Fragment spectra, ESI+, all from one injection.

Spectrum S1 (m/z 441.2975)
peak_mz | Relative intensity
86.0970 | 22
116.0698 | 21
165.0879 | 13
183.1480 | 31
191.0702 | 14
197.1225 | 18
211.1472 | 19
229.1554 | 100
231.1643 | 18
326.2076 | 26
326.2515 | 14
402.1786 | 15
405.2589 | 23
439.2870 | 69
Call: Small ions: 116.0698 C5H10NO2+, 86.0970 C5H12N+. Possible markers: 86.0970 (leucine or isoleucine immonium). No confident formula. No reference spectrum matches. Observed at 3.3 min.

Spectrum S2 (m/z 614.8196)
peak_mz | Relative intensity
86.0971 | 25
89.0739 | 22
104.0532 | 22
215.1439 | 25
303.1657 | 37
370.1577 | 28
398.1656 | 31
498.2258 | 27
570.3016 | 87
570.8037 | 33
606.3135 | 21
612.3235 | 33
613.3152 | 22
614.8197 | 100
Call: Small ions: 86.0971 C5H12N+. Possible markers: 86.0971 (leucine or isoleucine immonium). No confident formula. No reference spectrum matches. Observed at 3.4 min.

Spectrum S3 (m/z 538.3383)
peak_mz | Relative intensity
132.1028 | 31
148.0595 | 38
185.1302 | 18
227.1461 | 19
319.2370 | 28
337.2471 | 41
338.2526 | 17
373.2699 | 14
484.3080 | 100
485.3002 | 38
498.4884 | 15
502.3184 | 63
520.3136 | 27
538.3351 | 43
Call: Tentatively Glu-CA, CC(CCC(=O)NC(CCC(=O)O)C(=O)O)C1CCC2C3C(O)CC4CC(O)CCC4(C)C3CC(O)C12C or a related isomer (C29H47NO8, [M+H]+). Likely class: Steroids and steroid derivatives. (p = 0.58). Observed at 5.1 min.
Chance of each structure for C29H47NO8 [M+H]+: Glu-CA, CC(CCC(=O)NC(CCC(=O)O)C(=O)O)C1CCC2C3C(O)CC4CC(O)CCC4(C)C3CC(O)C12C: 0.15; CC(CCC(=O)O)C1CCC2C3C(O)CC4CC(OC(=O)CCC(N)C(=O)O)CCC4(C)C3CC(O)C12C: 0.04; other: 0.81
Fragment ions: m/z 132.1028 C6H14NO2+; m/z 148.0595 C5H10NO4+; m/z 484.3080 C29H42NO5+ loss of 3 H2O; m/z 502.3184 C29H44NO6+ loss of 2 H2O; m/z 538.3351 C29H48NO8+ (precursor)

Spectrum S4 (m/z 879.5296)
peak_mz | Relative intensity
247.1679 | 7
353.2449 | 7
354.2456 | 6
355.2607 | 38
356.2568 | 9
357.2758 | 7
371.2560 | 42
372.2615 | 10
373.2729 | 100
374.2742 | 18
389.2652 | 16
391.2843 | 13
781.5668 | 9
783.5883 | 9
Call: Best ion formula, uncertain: C48H79O12S+. This scan alone may not settle the call. (p = 0.77). Observed at 5.7 min.
Fragment ions: m/z 247.1679 C16H23O2+; m/z 353.2449 C24H33O2+; m/z 355.2607 C24H35O2+; m/z 357.2758 C24H37O2+; m/z 371.2560 C24H35O3+; m/z 373.2729 C24H37O3+; m/z 389.2652 C24H37O4+; m/z 781.5668 C48H77O8+ loss of H2O4S

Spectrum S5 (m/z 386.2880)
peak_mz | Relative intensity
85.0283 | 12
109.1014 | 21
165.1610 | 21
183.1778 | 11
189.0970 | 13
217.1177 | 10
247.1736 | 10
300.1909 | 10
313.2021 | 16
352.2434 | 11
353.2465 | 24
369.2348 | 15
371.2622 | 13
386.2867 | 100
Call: Composition C21H40NO5+; not identified further. This scan alone may not settle the call. Observed at 6.0 min.

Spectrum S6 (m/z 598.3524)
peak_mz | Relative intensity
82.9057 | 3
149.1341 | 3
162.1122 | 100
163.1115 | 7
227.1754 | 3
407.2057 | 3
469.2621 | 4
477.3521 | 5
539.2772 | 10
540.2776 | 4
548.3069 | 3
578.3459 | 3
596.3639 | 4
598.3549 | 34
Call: Best ion formula, uncertain: C30H52N3O7S+. Another ion of the same compound would help confirm this. (p = 0.70). Observed at 7.2 min.
Fragment ions: m/z 162.1122 C7H16NO3+; m/z 163.1115 C11H15O+; m/z 539.2772 C27H43N2O7S+ loss of C3H9N; m/z 598.3549 C30H52N3O7S+ (precursor)

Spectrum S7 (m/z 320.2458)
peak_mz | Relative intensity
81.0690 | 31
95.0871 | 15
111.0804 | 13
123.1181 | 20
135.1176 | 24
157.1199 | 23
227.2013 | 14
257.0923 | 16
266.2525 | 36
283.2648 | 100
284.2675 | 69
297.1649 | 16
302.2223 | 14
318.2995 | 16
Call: No confident formula. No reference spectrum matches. Observed at 8.7 min.

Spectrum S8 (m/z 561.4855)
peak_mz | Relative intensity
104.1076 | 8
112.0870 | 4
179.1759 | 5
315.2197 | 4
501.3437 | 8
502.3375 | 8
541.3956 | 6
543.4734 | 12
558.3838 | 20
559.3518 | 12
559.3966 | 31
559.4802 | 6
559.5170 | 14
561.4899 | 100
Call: Best ion formula, uncertain: C36H65O4+. Another ion of the same compound would help confirm this. Observed at 10.0 min.

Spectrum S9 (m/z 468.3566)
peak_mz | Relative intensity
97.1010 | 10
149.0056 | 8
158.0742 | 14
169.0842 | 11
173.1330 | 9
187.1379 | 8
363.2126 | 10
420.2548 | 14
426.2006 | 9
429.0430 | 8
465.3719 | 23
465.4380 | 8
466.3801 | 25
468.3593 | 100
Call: Small ions: 173.1330 C13H17+, 97.1010 C7H13+. No confident formula. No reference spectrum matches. Observed at 11.3 min.

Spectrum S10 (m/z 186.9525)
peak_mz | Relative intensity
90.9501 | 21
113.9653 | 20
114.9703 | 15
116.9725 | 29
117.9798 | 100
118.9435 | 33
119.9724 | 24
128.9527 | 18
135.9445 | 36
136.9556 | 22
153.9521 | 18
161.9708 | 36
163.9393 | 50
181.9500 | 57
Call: No confident formula. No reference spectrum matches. Observed at 15.0 min.

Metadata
Organism: Mus musculus
Acquired on: maXis
Sample metadata: treatment: high-fat diet; method: reverse phase C18, ESI positive, maXis Impact HD; material: feces; strain: C57Bl/6; antibiotics: none; time: 6 months; extract: ethanol-water (9:1); health: T1d, NASH driven HCC; genotype: Pigr knockout
Study: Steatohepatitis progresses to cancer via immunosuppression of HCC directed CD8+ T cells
